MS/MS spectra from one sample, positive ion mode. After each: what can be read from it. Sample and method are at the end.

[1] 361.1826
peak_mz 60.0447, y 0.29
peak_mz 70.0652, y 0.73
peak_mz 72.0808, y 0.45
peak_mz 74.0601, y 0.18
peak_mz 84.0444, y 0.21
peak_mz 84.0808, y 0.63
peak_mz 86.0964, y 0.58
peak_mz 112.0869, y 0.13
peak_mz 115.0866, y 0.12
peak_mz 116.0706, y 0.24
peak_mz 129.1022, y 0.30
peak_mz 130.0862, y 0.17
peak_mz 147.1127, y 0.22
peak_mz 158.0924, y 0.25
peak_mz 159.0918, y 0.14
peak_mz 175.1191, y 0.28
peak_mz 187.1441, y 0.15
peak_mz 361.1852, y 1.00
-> Fragments with one fitting formula: 159.0918 C10H11N2+, 158.0924 C6H12N3O2+, 147.1127 C6H15N2O2+, 130.0862 C6H12NO2+, 129.1022 C6H13N2O+, 116.0706 C5H10NO2+, 115.0866 C5H11N2O+, 112.0869 C5H10N3+, 86.0964 C5H12N+, 84.0808 C5H10N+, 84.0444 C4H6NO+, 74.0601 C3H8NO+, 72.0808 C4H10N+, 70.0652 C4H8N+, 60.0447 C2H6NO+. Candidate ion formulas, none certain: C13H25N6O6+, score 0.37. Eluted at 0.6 min.

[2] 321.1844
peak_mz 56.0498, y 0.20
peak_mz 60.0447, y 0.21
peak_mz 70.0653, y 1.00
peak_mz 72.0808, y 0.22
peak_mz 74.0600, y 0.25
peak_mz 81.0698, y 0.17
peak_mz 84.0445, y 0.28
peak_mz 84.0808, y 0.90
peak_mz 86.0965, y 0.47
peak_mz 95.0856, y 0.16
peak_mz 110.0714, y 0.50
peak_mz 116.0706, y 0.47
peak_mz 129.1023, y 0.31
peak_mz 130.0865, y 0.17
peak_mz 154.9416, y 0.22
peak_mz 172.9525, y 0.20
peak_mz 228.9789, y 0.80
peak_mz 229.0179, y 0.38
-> C13H26N3O6+; most likely C13H25N3O6 as [M+H]+. No structure assigned. What was isolated is the M+1 isotope of that ion. (p = 0.79). Eluted at 0.7 min.

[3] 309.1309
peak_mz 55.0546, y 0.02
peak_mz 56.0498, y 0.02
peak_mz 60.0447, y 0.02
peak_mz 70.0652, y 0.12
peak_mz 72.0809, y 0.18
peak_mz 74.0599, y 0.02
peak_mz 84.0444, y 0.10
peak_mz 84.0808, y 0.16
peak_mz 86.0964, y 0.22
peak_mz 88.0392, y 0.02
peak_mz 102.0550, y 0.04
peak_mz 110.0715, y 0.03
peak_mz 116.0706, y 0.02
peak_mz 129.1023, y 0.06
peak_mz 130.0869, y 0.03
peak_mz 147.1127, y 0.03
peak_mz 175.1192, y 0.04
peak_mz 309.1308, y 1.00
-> Fragments with one fitting formula: 147.1127 C6H15N2O2+, 130.0869 C6H12NO2+, 129.1023 C6H13N2O+, 116.0706 C5H10NO2+, 110.0715 C5H8N3+, 102.0550 C4H8NO2+, 88.0392 C3H6NO2+, 86.0964 C5H12N+, 84.0808 C5H10N+, 84.0444 C4H6NO+, 74.0599 C3H8NO+, 72.0809 C4H10N+, 70.0652 C4H8N+, 60.0447 C2H6NO+, 56.0498 C3H6N+, 55.0546 C4H7+. Candidate ion formulas, none certain: C12H17N6O4+, score 0.16. Eluted at 1.3 min.

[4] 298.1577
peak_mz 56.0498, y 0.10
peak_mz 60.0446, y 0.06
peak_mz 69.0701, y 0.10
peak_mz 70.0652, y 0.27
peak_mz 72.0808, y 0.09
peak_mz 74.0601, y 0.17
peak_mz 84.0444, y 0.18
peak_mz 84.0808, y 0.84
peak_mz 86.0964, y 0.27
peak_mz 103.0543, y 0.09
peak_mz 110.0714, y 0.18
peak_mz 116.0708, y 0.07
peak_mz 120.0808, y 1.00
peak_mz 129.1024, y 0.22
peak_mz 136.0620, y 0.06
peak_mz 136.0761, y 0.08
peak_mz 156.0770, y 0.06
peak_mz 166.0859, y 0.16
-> Fragments with one fitting formula: 156.0770 C6H10N3O2+, 136.0761 C8H10NO+, 129.1024 C6H13N2O+, 120.0808 C8H10N+, 116.0708 C5H10NO2+, 110.0714 C5H8N3+, 103.0543 C8H7+, 86.0964 C5H12N+, 84.0808 C5H10N+, 84.0444 C4H6NO+, 74.0601 C3H8NO+, 72.0808 C4H10N+, 70.0652 C4H8N+, 69.0701 C5H9+, 60.0446 C2H6NO+, 56.0498 C3H6N+. Candidate ion formulas, none certain: C14H24N3O2S+, score 0.39. Eluted at 2.0 min.

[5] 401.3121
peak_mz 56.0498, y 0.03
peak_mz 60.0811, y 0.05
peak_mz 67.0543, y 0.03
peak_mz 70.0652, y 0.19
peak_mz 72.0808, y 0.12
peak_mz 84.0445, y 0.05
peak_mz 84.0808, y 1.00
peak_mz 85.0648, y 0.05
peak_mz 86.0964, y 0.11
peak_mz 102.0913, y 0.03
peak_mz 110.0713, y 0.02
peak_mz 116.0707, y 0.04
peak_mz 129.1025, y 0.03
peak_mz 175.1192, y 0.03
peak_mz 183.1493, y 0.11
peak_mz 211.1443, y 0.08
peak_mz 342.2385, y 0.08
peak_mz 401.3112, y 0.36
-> Ion formula probably C20H41N4O4+. (p = 0.74). Eluted at 1.7 min.
Assigned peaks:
- 60.0811 C3H10N+
- 70.0652 C4H8N+
- 72.0808 C4H10N+
- 84.0445 C4H6NO+
- 84.0808 C5H10N+
- 85.0648 C5H9O+
- 86.0964 C5H12N+
- 183.1493 C10H19N2O+
- 211.1443 C11H19N2O2+
- 342.2385 C17H32N3O4+ loss of C3H9N
- 401.3112 precursor

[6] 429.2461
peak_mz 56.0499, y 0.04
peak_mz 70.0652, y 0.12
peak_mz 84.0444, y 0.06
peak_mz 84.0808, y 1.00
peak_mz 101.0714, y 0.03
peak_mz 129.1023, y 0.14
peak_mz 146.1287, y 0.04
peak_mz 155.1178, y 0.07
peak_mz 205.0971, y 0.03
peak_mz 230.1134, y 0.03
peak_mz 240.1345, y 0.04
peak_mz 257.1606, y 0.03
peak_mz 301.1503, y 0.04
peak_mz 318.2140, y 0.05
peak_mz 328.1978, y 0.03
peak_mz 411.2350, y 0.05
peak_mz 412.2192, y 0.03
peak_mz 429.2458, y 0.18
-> Fragments with one fitting formula: 155.1178 C8H15N2O+, 129.1023 C6H13N2O+, 84.0808 C5H10N+, 84.0444 C4H6NO+, 70.0652 C4H8N+. Candidate ion formulas, none certain: C18H33N6O6+, score 0.44. Eluted at 1.2 min.

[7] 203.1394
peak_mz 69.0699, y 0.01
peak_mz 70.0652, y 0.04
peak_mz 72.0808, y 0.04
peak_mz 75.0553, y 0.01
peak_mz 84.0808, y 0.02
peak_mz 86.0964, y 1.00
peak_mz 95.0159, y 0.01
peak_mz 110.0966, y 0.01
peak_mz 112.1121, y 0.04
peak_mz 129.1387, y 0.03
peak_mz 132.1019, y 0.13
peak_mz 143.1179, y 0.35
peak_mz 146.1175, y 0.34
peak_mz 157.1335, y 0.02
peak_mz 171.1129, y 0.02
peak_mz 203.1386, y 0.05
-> [M+H]+ of C9H18N2O3; a weak lead is methyl (2S)-2-[(2-aminoacetyl)amino]-4-methylpentanoate, COC(=O)C(CC(C)C)NC(=O)CN or something close to it. Likely class: Carboxylic acids and derivatives. (p = 0.65). Eluted at 2.4 min.
Assigned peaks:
- 72.0808 C4H10N+
- 86.0964 C5H12N+
- 132.1019 C6H14NO2+ loss of C3H5NO
- 143.1179 C7H15N2O+ loss of C2H4O2
- 146.1175 C7H16NO2+ loss of C2H3NO
- 203.1386 precursor
Possible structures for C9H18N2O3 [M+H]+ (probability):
- methyl (2S)-2-[(2-aminoacetyl)amino]-4-methylpentanoate, COC(=O)C(CC(C)C)NC(=O)CN (0.65)
- methyl (2S,3S)-2-[(2-aminoacetyl)amino]-3-methylpentanoate, CCC(C)C(NC(=O)CN)C(=O)OC (0.03)
- other (0.32)

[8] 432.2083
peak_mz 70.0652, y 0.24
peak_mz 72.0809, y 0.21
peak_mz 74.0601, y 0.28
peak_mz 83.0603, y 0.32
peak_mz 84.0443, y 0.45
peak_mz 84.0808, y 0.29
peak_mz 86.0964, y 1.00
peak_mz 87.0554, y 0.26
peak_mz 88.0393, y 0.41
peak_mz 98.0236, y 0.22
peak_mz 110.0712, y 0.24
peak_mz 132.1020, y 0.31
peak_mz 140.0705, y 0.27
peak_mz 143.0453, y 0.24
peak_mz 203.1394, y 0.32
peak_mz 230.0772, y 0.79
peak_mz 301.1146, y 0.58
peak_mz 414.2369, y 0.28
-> C17H30N5O8+; most likely C17H29N5O8 as [M+H]+. No structure assigned. This scan alone may not settle the call. (p = 0.80). Eluted at 2.0 min.
Assigned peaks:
- 70.0652 C4H8N+
- 72.0809 C4H10N+
- 74.0601 C3H8NO+
- 83.0603 C4H7N2+
- 84.0443 C4H6NO+
- 84.0808 C5H10N+
- 86.0964 C5H12N+
- 87.0554 C3H7N2O+
- 88.0393 C3H6NO2+
- 98.0236 C4H4NO2+
- 110.0712 C5H8N3+
- 132.1020 C6H14NO2+
- 140.0705 C7H10NO2+
- 143.0453 C5H7N2O3+
- 203.1394 C9H19N2O3+
- 230.0772 C8H12N3O5+
- 301.1146 C11H17N4O6+

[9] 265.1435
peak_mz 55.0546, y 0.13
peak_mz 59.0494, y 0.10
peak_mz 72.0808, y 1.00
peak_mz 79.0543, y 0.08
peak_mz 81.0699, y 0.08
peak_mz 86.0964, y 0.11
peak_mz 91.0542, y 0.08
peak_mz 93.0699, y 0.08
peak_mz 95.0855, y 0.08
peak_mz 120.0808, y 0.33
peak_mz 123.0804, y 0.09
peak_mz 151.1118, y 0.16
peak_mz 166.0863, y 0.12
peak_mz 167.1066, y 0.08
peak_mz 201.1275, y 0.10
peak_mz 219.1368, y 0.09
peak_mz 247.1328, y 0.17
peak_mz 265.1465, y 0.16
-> Precursor loses H2O to 247.1328. Fragments with one fitting formula: 151.1118 C10H15O+, 123.0804 C8H11O+, 120.0808 C8H10N+, 95.0855 C7H11+, 93.0699 C7H9+, 91.0542 C7H7+, 86.0964 C5H12N+, 81.0699 C6H9+, 79.0543 C6H7+, 72.0808 C4H10N+, 59.0494 C3H7O+, 55.0546 C4H7+. Eluted at 2.6 min.

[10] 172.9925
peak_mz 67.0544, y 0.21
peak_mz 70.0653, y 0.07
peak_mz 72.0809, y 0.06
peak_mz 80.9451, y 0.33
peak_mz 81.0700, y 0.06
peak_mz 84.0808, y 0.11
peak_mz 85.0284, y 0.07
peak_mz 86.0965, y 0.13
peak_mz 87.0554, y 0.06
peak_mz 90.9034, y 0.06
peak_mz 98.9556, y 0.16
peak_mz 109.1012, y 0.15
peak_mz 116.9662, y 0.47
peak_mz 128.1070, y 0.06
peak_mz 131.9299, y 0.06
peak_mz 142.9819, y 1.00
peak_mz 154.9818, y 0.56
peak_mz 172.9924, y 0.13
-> Precursor loses H2O to 154.9818, CH2O to 142.9819. Eluted at 1.6 min.

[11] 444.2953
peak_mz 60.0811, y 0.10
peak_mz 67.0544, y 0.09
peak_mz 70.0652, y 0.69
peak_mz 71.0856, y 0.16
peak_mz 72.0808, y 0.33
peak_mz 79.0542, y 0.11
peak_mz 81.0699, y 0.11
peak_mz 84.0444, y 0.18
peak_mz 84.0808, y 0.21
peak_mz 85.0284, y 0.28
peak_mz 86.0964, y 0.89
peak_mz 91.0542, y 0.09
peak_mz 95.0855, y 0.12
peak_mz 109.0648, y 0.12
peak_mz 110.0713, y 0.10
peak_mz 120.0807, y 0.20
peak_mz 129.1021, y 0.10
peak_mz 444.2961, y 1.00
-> C23H42NO7+; most likely C23H41NO7 as [M+H]+. No structure assigned. This scan alone may not settle the call. (p = 0.75). Eluted at 2.6 min.
Assigned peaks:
- 60.0811 C3H10N+
- 67.0544 C5H7+
- 70.0652 C4H8N+
- 71.0856 C5H11+
- 72.0808 C4H10N+
- 79.0542 C6H7+
- 81.0699 C6H9+
- 84.0444 C4H6NO+
- 84.0808 C5H10N+
- 85.0284 C4H5O2+
- 86.0964 C5H12N+
- 91.0542 C7H7+
- 95.0855 C7H11+
- 109.0648 C7H9O+
- 120.0807 C8H10N+
- 444.2961 precursor

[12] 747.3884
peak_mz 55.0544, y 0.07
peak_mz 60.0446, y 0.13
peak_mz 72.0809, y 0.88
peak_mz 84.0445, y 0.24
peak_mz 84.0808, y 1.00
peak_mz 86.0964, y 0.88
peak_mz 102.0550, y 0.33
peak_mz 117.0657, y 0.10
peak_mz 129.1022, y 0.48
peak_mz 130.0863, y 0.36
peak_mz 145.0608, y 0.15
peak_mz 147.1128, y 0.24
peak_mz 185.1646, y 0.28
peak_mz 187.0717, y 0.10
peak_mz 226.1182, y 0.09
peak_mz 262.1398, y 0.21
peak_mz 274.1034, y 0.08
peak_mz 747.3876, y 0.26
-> [M+H]+ of C31H54N8O13; a weak lead is CC(C)CC(NC(=O)C(N)C(C)C)C(=O)NC(CO)C(=O)NCC(=O)NC(CCC(=O)O)C(=O)NC(CC(=O)O)C(=O)NC(CCCCN)C(=O)O or something close to it. (p = 0.52). Eluted at 1.2 min.
Assigned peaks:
- 55.0544 C4H7+
- 60.0446 C2H6NO+
- 72.0809 C4H10N+
- 84.0445 C4H6NO+
- 84.0808 C5H10N+
- 86.0964 C5H12N+
- 102.0550 C4H8NO2+
- 117.0657 C4H9N2O2+
- 129.1022 C6H13N2O+
- 130.0863 C6H12NO2+
- 145.0608 C5H9N2O3+
- 147.1128 C6H15N2O2+
- 185.1646 C10H21N2O+
- 187.0717 C7H11N2O4+
- 226.1182 C10H16N3O3+
- 262.1398 C10H20N3O5+
- 274.1034 C10H16N3O6+
- 747.3876 precursor
Possible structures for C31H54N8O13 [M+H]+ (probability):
- CC(C)CC(NC(=O)C(N)C(C)C)C(=O)NC(CO)C(=O)NCC(=O)NC(CCC(=O)O)C(=O)NC(CC(=O)O)C(=O)NC(CCCCN)C(=O)O (0.33)
- other (0.67)

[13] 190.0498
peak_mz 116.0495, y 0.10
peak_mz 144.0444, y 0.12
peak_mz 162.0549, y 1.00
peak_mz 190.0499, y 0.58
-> Tentatively Kynurenic acid, O=C(O)c1cc(=O)c2ccccc2[nH]1 (C10H7NO3, [M+H]+). Likely class: Quinolines and derivatives. (p = 0.68). Eluted at 2.6 min.
Assigned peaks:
- 116.0495 C8H6N+ loss of C2H2O3
- 144.0444 C9H6NO+ loss of CH2O2
- 162.0549 C9H8NO2+ loss of CO
- 190.0499 precursor
Possible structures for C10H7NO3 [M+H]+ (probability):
- Kynurenic acid, O=C(O)c1cc(=O)c2ccccc2[nH]1 (0.68)
- 8-hydroxy-2-quinolinecarboxylic acid, O=C(O)c1ccc2cccc(O)c2n1 (0.05)
- other (0.27)

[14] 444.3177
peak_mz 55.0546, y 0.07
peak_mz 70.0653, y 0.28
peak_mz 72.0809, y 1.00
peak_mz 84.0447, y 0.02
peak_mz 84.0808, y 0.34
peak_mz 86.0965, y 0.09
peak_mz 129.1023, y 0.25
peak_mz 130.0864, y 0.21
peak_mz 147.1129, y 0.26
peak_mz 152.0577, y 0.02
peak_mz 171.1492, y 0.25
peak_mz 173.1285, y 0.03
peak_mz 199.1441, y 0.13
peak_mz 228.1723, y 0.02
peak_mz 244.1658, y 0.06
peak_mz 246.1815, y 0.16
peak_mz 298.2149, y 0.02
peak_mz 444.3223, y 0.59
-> Fragments with one fitting formula: 171.1492 C9H19N2O+, 147.1129 C6H15N2O2+, 130.0864 C6H12NO2+, 129.1023 C6H13N2O+, 86.0965 C5H12N+, 84.0808 C5H10N+, 72.0809 C4H10N+, 70.0653 C4H8N+, 55.0546 C4H7+. Candidate ion formulas, none certain: C21H42N5O5+, score 0.34. Eluted at 0.8 min.

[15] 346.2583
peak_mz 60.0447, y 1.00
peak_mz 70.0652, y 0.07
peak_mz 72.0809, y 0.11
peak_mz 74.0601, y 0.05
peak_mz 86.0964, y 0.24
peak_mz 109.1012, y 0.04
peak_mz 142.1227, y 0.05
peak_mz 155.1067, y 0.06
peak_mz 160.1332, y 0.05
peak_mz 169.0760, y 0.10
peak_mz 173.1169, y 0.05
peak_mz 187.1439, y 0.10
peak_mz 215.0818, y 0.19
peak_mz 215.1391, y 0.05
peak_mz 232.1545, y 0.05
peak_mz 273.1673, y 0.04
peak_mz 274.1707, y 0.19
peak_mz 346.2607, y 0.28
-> Ion formula probably C18H36NO5+. This ion alone may not settle the call. (p = 0.64). Eluted at 2.6 min.
Assigned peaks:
- 109.1012 C8H13+
- 155.1067 C9H15O2+
- 160.1332 C8H18NO2+
- 173.1169 C9H17O3+
- 232.1545 C11H22NO4+
- 346.2607 precursor

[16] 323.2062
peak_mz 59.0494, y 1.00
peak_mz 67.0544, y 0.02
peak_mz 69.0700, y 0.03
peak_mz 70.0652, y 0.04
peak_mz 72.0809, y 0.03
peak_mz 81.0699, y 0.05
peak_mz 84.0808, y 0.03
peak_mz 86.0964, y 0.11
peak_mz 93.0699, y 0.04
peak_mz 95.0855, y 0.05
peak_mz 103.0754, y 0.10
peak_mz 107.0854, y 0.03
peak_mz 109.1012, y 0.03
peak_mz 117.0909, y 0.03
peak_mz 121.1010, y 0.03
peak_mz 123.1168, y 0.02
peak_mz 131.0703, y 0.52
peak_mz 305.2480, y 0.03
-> Fragments with one fitting formula: 131.0703 C6H11O3+, 103.0754 C5H11O2+, 86.0964 C5H12N+, 59.0494 C3H7O+. Eluted at 2.6 min.

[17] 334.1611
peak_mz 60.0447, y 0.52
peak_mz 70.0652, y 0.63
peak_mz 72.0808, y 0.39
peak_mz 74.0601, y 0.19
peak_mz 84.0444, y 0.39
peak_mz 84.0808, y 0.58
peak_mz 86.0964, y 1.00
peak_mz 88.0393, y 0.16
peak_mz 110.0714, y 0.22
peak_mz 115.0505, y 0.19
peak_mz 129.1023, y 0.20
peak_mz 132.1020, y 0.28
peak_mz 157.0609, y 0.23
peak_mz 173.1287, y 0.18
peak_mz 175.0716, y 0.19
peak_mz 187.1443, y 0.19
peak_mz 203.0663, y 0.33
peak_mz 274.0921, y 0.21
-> C13H24N3O7+; most likely C13H23N3O7 as [M+H]+. No structure assigned. Likely class: Polypeptides. (p = 0.96). Eluted at 0.7 min.
Assigned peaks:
- 60.0447 C2H6NO+
- 70.0652 C4H8N+
- 72.0808 C4H10N+
- 74.0601 C3H8NO+
- 84.0444 C4H6NO+
- 84.0808 C5H10N+
- 86.0964 C5H12N+
- 88.0393 C3H6NO2+
- 110.0714 C5H8N3+
- 115.0505 C4H7N2O2+
- 129.1023 C6H13N2O+
- 132.1020 C6H14NO2+
- 157.0609 C6H9N2O3+
- 173.1287 C8H17N2O2+
- 175.0716 C6H11N2O4+
- 187.1443 C9H19N2O2+
- 203.0663 C7H11N2O5+
- 274.0921 C11H16NO7+ loss of C2H8N2
Possible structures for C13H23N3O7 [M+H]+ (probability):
- Ser-Asp-Ile, CCC(C)C(NC(=O)C(CC(=O)O)NC(=O)C(N)CO)C(=O)O (0.18)
- other (0.82)

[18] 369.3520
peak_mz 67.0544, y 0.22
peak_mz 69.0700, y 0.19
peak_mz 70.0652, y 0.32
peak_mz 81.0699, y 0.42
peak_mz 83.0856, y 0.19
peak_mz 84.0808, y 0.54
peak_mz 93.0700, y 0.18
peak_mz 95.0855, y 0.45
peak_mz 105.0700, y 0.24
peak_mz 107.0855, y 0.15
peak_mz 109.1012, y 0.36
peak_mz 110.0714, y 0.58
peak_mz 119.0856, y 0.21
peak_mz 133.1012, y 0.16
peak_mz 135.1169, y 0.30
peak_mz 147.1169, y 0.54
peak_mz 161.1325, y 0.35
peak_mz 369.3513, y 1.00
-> Fragments with one fitting formula: 161.1325 C12H17+, 147.1169 C11H15+, 135.1169 C10H15+, 133.1012 C10H13+, 119.0856 C9H11+, 110.0714 C5H8N3+, 109.1012 C8H13+, 107.0855 C8H11+, 105.0700 C8H9+, 95.0855 C7H11+, 93.0700 C7H9+, 84.0808 C5H10N+, 83.0856 C6H11+, 81.0699 C6H9+, 70.0652 C4H8N+, 69.0700 C5H9+, 67.0544 C5H7+. Eluted at 0.4 min.

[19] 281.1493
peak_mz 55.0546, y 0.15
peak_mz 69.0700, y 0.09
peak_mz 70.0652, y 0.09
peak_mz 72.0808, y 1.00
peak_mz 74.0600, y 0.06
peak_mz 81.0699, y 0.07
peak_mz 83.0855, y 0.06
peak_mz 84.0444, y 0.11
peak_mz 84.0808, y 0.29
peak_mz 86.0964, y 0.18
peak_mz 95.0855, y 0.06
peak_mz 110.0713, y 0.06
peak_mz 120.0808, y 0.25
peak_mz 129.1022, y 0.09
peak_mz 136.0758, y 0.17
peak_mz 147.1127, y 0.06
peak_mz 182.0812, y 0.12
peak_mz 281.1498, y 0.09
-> [M+H]+ of C14H20N2O4; a weak lead is Val-Tyr, CC(C)C(N)C(=O)NC(Cc1ccc(O)cc1)C(=O)O or something close to it. Likely class: Carboxylic acids and derivatives. (p = 0.54). Eluted at 0.8 min.
Assigned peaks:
- 55.0546 C4H7+
- 69.0700 C5H9+
- 70.0652 C4H8N+
- 72.0808 C4H10N+
- 74.0600 C3H8NO+
- 81.0699 C6H9+
- 83.0855 C6H11+
- 84.0444 C4H6NO+
- 84.0808 C5H10N+
- 86.0964 C5H12N+
- 95.0855 C7H11+
- 120.0808 C8H10N+
- 129.1022 C6H13N2O+
- 136.0758 C8H10NO+
- 147.1127 C6H15N2O2+
- 182.0812 C9H12NO3+ loss of C5H9NO
- 281.1498 precursor
Possible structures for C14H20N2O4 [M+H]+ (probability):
- Val-Tyr, CC(C)C(N)C(=O)NC(Cc1ccc(O)cc1)C(=O)O (0.54)
- other (0.46)

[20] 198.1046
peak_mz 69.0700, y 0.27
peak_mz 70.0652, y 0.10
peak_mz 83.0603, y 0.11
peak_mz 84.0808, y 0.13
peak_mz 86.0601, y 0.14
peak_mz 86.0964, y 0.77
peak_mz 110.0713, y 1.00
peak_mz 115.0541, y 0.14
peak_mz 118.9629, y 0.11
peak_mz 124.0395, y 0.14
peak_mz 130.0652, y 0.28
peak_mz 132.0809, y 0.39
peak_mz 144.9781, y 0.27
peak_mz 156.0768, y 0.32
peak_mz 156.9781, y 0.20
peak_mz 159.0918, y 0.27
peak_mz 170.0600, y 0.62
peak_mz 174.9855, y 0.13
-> Fragments with one fitting formula: 130.0652 C9H8N+, 110.0713 C5H8N3+, 86.0964 C5H12N+, 84.0808 C5H10N+, 83.0603 C4H7N2+, 70.0652 C4H8N+, 69.0700 C5H9+. Eluted at 1.8 min.

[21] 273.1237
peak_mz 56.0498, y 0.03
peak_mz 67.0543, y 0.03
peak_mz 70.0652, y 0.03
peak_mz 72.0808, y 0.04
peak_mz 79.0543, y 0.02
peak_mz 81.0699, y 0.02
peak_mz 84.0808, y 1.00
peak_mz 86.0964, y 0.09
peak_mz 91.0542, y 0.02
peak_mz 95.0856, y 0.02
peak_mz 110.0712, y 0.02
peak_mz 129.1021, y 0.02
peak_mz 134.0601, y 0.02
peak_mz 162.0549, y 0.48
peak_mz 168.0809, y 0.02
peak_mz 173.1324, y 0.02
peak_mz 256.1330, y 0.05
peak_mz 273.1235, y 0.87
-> Ion formula probably C15H17N2O3+. (p = 0.64). Eluted at 2.5 min.
Assigned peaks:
- 72.0808 C4H10N+
- 84.0808 C5H10N+
- 86.0964 C5H12N+
- 162.0549 C9H8NO2+
- 273.1235 precursor
Possible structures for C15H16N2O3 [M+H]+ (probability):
- N-(2-oxochromen-6-yl)piperidine-2-carboxamide, O=C(Nc1ccc2oc(=O)ccc2c1)C1CCCCN1 (0.07)
- 1-oxo-2-[(3S)-2-oxoazepan-3-yl]-3H-isoindole-4-carbaldehyde, O=Cc1cccc2c1CN(C1CCCCNC1=O)C2=O (0.04)
- 4-methyl-2-[(3S)-2-oxoazepan-3-yl]isoindole-1,3-dione, Cc1cccc2c1C(=O)N(C1CCCCNC1=O)C2=O (0.03)
- other (0.86)

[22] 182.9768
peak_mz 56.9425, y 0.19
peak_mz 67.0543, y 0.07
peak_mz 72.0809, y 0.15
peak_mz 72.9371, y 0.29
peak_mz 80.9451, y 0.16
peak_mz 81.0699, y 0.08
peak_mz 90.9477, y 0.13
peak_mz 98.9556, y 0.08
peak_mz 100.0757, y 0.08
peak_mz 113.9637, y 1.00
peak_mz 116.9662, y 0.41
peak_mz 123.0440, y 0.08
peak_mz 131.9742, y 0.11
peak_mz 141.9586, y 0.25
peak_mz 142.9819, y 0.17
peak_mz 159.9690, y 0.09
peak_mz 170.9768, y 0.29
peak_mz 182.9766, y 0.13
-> Unknown. Eluted at 2.1 min.

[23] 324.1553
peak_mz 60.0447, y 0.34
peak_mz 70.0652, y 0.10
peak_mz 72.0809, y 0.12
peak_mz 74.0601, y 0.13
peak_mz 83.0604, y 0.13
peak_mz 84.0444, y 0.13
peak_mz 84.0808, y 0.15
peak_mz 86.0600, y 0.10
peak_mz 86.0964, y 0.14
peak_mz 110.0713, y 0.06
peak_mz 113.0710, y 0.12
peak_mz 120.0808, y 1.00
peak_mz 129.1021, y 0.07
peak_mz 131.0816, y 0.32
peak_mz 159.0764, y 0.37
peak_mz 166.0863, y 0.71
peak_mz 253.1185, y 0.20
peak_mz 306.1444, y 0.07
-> Likely Ala-Ser-Phe, CC(N)C(=O)NC(CO)C(=O)NC(Cc1ccccc1)C(=O)O or a close isomer (C15H21N3O5, [M+H]+). Likely class: Polypeptides. (p = 0.77). Eluted at 1.5 min.
Assigned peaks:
- 60.0447 C2H6NO+
- 70.0652 C4H8N+
- 72.0809 C4H10N+
- 74.0601 C3H8NO+
- 83.0604 C4H7N2+
- 84.0444 C4H6NO+
- 84.0808 C5H10N+
- 86.0600 C4H8NO+
- 86.0964 C5H12N+
- 110.0713 C5H8N3+
- 113.0710 C5H9N2O+
- 120.0808 C8H10N+
- 129.1021 C6H13N2O+
- 131.0816 C5H11N2O2+
- 159.0764 C6H11N2O3+
- 166.0863 C9H12NO2+
- 253.1185 C12H17N2O4+ loss of C3H5NO
- 306.1444 C15H20N3O4+ loss of H2O
Possible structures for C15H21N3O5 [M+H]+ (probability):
- Ala-Ser-Phe, CC(N)C(=O)NC(CO)C(=O)NC(Cc1ccccc1)C(=O)O (0.77)
- other (0.23)

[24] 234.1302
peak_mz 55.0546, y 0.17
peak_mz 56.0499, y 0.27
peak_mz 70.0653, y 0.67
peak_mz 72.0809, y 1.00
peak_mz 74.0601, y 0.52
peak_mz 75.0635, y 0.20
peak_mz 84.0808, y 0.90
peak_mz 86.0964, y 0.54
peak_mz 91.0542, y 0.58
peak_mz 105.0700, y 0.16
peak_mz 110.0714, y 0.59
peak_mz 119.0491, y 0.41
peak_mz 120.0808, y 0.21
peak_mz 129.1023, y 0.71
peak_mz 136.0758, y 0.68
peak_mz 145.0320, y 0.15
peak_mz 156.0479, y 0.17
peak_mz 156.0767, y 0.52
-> Fragments with one fitting formula: 120.0808 C8H10N+, 105.0700 C8H9+, 91.0542 C7H7+, 84.0808 C5H10N+, 72.0809 C4H10N+, 70.0653 C4H8N+, 56.0499 C3H6N+, 55.0546 C4H7+. Eluted at 1.8 min.

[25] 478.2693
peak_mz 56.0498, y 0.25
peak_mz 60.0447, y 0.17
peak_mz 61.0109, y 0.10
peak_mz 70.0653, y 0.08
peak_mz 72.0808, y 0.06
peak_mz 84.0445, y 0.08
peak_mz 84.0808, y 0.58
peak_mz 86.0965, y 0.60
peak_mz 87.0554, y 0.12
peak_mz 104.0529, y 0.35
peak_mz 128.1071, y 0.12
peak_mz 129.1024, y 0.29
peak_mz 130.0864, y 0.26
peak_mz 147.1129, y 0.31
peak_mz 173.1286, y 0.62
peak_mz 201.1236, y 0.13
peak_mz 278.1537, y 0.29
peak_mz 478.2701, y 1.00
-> C20H40N5O6S+; most likely C20H39N5O6S as [M+H]+. No structure assigned. Likely class: Polypeptides. (p = 0.84). Eluted at 1.1 min.
Assigned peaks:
- 56.0498 C3H6N+
- 60.0447 C2H6NO+
- 61.0109 C2H5S+
- 70.0653 C4H8N+
- 72.0808 C4H10N+
- 84.0445 C4H6NO+
- 84.0808 C5H10N+
- 86.0965 C5H12N+
- 87.0554 C3H7N2O+
- 104.0529 C4H10NS+
- 128.1071 C7H14NO+
- 129.1024 C6H13N2O+
- 130.0864 C6H12NO2+
- 147.1129 C6H15N2O2+
- 173.1286 C8H17N2O2+
- 201.1236 C9H17N2O3+
- 278.1537 C11H24N3O3S+
- 478.2701 precursor
Possible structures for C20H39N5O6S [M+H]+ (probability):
- CCC(C)C(NC(=O)C(N)CO)C(=O)NC(CCSC)C(=O)NC(CCCCN)C(=O)O (in silico) (0.06)
- CSCCC(NC(=O)C(CC(C)C)NC(=O)C(N)CO)C(=O)NC(CCCCN)C(=O)O (in silico) (0.04)
- other (0.90)

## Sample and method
Organism or sample type: Mus musculus
Acquired on: Q Exactive
Study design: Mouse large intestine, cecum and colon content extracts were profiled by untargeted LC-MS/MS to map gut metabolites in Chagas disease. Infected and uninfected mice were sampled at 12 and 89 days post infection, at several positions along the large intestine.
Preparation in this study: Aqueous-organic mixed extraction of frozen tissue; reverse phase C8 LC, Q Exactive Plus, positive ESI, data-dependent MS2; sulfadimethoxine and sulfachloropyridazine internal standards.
Health: Chagas disease
Treatment: Trypanosoma cruzi infection
Method: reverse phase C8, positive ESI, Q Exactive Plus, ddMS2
Material: cecum tissue
Time: 89 days post infection
Data set: Mice GIMap Large-Intestine Positive
